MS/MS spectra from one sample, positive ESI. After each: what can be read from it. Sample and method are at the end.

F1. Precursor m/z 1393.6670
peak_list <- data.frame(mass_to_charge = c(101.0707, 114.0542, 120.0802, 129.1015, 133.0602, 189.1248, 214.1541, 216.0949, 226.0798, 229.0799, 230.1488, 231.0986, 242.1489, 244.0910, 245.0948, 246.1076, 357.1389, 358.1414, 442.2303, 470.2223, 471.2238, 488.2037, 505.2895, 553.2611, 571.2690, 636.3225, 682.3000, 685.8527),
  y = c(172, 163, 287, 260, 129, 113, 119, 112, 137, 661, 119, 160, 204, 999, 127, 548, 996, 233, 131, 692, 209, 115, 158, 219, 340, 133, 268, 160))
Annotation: Small ions: 120.0802 C8H10N+, 114.0542 C5H8NO2+, 101.0707 C4H9N2O+. Possible markers: 120.0802 (phenylalanine immonium). It comes off at 6.9 min.

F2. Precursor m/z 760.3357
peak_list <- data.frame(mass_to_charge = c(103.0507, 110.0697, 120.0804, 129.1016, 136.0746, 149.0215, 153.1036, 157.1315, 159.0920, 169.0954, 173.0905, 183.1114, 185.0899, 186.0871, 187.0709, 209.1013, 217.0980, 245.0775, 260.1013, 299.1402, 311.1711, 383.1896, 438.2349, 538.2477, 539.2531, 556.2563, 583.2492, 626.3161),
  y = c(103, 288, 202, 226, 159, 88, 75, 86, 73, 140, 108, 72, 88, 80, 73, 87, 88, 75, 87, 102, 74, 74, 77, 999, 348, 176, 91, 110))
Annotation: Small ions: 173.0905 C7H13N2O3+, 120.0804 C8H10N+. Possible markers: 120.0804 (phenylalanine immonium). It comes off at 6.8 min.

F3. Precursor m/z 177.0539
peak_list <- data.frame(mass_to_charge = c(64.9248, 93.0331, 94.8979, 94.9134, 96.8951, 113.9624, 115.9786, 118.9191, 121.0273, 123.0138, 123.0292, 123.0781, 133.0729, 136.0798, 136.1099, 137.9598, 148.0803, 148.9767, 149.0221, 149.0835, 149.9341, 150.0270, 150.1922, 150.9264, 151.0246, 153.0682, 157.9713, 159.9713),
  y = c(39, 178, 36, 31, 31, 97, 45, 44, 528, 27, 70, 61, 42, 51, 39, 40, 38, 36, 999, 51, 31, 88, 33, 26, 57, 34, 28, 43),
  label = c(NA, "C6H5O+ loss of C4H4O2", NA, NA, NA, NA, NA, NA, "C7H5O2+ loss of C3H4O", NA, NA, NA, NA, NA, NA, NA, NA, NA, "C8H5O3+ loss of C2H4", NA, NA, NA, NA, NA, NA, NA, NA, NA))
Annotation: [M+H-H2O]+ of C10H10O4; best candidate, uncertain: Monoethyl phthalate, CCOC(=O)c1ccccc1C(=O)O. This scan alone may not settle the call. (p = 0.56). It comes off at 7.3 min.
Ranked candidates for C10H10O4 [M+H-H2O]+: Monoethyl phthalate, CCOC(=O)c1ccccc1C(=O)O: 0.56; something else: 0.44

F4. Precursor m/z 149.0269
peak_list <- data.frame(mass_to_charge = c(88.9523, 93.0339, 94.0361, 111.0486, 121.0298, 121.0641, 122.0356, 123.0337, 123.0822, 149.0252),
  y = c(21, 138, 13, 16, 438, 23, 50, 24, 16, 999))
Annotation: Tentative composition C5H9O3S+. This scan alone may not settle the call. It comes off at 6.7 min.

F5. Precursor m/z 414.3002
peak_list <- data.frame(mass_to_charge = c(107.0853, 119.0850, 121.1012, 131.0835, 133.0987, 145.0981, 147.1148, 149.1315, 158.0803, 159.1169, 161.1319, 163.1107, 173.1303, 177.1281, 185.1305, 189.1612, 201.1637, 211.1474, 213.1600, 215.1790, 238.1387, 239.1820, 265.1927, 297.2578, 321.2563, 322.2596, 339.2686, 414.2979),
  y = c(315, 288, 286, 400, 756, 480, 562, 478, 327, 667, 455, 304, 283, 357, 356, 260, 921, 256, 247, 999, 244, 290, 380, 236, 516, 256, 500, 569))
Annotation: Composition C26H40NO3+; not identified further. May be an in-source fragment. It comes off at 7.0 min.

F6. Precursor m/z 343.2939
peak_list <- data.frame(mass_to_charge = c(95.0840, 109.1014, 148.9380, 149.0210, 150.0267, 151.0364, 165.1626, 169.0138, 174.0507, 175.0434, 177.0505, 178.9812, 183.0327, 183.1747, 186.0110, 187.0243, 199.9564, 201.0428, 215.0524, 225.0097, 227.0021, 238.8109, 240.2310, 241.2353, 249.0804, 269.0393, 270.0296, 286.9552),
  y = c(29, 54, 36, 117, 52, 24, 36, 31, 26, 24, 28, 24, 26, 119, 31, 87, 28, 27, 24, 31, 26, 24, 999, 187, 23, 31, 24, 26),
  label = c(NA, "C8H13+", NA, NA, NA, NA, NA, NA, NA, NA, NA, NA, NA, NA, NA, NA, NA, NA, NA, NA, NA, NA, "C15H30NO+", NA, NA, NA, NA, NA))
Annotation: Composition C19H39N2O3+; not identified further. This scan alone may not settle the call. (p = 0.95). It comes off at 6.9 min.

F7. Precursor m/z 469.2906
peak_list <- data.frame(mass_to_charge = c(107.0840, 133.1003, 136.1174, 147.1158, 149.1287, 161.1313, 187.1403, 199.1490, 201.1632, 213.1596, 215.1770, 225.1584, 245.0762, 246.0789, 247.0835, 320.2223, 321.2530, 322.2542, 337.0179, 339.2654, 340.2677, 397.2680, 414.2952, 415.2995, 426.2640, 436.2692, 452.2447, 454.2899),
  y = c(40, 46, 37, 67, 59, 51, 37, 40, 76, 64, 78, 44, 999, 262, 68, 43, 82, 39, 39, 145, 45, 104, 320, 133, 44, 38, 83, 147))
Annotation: Small ions: 161.1313 C12H17+, 147.1158 C11H15+. It comes off at 7.2 min.

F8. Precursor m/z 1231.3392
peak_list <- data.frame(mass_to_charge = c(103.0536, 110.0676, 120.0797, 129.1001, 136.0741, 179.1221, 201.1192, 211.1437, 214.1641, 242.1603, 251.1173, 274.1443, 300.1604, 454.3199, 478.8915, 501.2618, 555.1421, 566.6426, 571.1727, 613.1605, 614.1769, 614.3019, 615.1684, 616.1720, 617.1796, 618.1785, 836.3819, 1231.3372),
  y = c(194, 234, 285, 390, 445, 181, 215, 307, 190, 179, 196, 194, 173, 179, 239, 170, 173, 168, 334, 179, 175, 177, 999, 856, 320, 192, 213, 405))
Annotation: The ion at 616.1720 would be the monomer if this is a proton-bound dimer. Small ions: 120.0797 C8H10N+, 103.0536 C8H7+. Possible markers: 120.0797 (phenylalanine immonium). It comes off at 7.4 min.

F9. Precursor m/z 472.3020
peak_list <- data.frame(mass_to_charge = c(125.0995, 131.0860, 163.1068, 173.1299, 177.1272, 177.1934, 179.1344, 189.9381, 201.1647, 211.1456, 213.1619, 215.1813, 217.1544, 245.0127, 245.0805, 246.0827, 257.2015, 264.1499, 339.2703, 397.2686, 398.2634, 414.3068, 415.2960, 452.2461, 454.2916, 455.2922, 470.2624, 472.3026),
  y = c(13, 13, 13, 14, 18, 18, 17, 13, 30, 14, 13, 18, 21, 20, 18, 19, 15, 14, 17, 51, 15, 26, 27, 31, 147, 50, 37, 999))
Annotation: Tentatively glycodeoxycholic acid, CC(CCC(=O)NCC(=O)O)C1CCC2C3CCC4CC(O)CCC4(C)C3CC(O)C12C or a related isomer (C26H43NO5, [M+Na]+). It comes off at 7.0 min.

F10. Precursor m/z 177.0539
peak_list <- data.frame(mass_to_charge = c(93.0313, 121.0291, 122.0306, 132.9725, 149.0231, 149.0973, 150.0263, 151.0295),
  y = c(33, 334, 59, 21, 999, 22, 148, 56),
  label = c(NA, NA, NA, NA, "C8H5O3+ loss of C2H4", NA, NA, NA))
Annotation: Composition C10H9O3+; not identified further. This scan alone may not settle the call. (p = 0.98). It comes off at 6.7 min.
Ranked candidates for C10H10O4 [M+H-H2O]+: Monoethyl phthalate, CCOC(=O)c1ccccc1C(=O)O: 0.32; something else: 0.68

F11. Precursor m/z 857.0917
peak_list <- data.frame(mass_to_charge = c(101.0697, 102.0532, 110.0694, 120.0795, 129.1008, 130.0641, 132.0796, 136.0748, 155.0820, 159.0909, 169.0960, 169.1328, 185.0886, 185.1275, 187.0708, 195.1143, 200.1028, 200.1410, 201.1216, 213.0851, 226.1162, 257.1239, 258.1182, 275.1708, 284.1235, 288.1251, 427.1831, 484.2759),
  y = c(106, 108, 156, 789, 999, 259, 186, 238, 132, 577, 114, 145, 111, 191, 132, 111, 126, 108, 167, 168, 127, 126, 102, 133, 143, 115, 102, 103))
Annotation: Small ions: 169.1328 C9H17N2O+, 159.0909 C10H11N2+, 136.0748 C8H10NO+, 132.0796 C9H10N+, 130.0641 C9H8N+, 120.0795 C8H10N+, 101.0697 C4H9N2O+. Possible markers: 159.0909 (tryptophan immonium), 136.0748 (tyrosine immonium), 130.0641 (indole methylene). It comes off at 7.1 min.

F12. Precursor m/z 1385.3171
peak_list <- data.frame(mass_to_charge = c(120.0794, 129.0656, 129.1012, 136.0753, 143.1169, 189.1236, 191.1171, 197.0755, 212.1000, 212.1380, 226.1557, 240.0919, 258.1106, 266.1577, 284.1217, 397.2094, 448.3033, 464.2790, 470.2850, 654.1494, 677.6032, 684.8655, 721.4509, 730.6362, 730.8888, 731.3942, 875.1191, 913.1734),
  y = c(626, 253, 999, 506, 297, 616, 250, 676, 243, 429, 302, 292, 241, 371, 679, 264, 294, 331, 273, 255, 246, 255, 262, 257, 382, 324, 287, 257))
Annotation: Small ions: 136.0753 C8H10NO+, 120.0794 C8H10N+. Possible markers: 136.0753 (tyrosine immonium), 120.0794 (phenylalanine immonium). It comes off at 6.7 min.

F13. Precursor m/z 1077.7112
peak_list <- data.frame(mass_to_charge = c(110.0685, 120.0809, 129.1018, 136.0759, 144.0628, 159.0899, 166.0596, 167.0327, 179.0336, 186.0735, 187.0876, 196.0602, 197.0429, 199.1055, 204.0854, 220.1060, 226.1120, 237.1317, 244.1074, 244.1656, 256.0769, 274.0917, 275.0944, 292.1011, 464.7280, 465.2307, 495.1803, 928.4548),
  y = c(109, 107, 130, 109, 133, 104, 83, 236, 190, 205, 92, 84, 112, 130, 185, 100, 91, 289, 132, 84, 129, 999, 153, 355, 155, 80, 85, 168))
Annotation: Unassigned. It comes off at 6.5 min.

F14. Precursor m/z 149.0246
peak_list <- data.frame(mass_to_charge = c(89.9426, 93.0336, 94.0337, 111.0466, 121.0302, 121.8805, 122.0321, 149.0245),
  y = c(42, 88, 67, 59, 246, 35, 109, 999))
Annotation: Losses from the precursor: CO to 121.0302. Small ions: 93.0336 C6H5O+. It comes off at 6.7 min.

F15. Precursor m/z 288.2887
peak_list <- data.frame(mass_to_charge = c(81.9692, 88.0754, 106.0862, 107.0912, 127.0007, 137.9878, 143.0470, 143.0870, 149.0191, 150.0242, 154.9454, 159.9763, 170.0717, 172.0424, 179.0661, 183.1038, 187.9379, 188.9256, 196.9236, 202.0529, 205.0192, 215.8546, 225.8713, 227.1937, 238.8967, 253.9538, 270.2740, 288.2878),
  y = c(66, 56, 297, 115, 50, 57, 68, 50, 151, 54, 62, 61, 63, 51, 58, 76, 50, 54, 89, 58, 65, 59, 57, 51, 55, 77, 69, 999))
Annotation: Composition C17H38NO2+; not identified further. It comes off at 7.3 min.

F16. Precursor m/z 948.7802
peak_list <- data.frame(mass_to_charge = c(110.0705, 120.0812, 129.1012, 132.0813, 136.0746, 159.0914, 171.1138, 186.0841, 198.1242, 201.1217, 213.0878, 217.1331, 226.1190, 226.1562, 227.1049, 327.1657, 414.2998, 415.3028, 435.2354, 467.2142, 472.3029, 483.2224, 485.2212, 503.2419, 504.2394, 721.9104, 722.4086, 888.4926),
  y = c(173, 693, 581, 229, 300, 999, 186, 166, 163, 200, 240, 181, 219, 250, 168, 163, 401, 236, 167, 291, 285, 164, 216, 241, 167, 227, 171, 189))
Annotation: Small ions: 159.0914 C10H11N2+, 110.0705 C5H8N3+. Possible markers: 159.0914 (tryptophan immonium), 110.0705 (histidine immonium). It comes off at 7.1 min.

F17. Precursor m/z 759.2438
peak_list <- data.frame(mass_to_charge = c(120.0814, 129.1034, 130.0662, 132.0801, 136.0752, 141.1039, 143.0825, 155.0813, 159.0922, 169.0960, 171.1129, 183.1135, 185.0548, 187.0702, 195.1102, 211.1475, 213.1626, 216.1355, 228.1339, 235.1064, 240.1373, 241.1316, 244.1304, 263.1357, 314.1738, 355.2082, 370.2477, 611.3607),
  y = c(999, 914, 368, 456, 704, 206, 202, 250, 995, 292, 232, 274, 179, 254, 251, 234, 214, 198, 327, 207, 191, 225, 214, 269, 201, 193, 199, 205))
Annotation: Small ions: 136.0752 C8H10NO+, 132.0801 C9H10N+. Possible markers: 136.0752 (tyrosine immonium). It comes off at 7.1 min.

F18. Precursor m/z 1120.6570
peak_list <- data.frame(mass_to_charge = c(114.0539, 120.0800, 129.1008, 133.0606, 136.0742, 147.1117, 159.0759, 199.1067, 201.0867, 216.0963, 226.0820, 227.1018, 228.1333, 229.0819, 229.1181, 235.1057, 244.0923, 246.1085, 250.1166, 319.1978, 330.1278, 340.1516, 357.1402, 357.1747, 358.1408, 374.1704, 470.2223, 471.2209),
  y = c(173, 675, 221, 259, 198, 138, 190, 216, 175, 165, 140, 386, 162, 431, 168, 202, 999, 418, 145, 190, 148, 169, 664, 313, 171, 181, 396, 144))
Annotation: Small ions: 159.0759 C6H11N2O3+, 147.1117 C6H15N2O2+, 120.0800 C8H10N+, 114.0539 C5H8NO2+. Possible markers: 120.0800 (phenylalanine immonium). It comes off at 7.0 min.

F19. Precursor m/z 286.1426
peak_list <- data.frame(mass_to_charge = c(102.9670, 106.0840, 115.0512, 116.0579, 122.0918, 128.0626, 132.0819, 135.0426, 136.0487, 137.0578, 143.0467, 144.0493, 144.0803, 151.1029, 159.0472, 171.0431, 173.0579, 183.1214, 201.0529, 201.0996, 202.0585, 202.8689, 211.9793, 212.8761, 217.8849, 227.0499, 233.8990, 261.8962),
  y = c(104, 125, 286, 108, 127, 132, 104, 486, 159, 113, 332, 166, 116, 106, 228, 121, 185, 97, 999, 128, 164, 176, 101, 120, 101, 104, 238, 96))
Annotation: [M+H]+ of C17H19NO3; best candidate, uncertain: Piperine, O=C(C=CC=Cc1ccc2c(c1)OCO2)N1CCCCC1. Some main peaks are unassigned, so the spectrum may be mixed. It comes off at 7.4 min.

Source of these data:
Sample origin: Homo sapiens
Acquired on: maXis
Preparation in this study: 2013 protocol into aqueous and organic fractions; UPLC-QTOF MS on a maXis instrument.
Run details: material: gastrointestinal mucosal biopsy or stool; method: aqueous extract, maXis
Data set: Human dataset
